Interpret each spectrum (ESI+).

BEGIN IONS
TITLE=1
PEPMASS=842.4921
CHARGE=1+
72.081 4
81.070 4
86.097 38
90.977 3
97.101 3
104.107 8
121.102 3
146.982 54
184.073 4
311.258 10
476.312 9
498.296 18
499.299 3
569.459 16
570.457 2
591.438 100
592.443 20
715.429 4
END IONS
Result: By mass alone: 104.107 C5H14NO+, 86.097 C5H12N+. Formula: undetermined. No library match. RT 49.9 min.

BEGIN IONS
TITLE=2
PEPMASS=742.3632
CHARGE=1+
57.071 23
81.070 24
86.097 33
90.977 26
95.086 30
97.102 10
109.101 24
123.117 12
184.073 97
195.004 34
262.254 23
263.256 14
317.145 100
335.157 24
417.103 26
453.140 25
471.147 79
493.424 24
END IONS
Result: By mass alone: 123.117 C9H15+, 109.101 C8H13+, 97.102 C7H13+, 95.086 C7H11+, 86.097 C5H12N+, 81.070 C6H9+. Formula: undetermined. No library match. RT 49.9 min.

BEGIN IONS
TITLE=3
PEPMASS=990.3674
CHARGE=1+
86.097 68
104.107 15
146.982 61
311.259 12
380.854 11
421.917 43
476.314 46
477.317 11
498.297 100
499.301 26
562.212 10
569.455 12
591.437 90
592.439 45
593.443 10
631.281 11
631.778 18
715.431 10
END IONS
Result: By mass alone: 104.107 C5H14NO+, 86.097 C5H12N+. Formula: undetermined. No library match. RT 49.9 min.

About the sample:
Organism: Vulcanidas insolatus
Instrument: Q Exactive
Preparation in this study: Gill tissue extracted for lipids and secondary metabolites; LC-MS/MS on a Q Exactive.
Sample: material: gill tissue
Title: Bathymodiolus comp
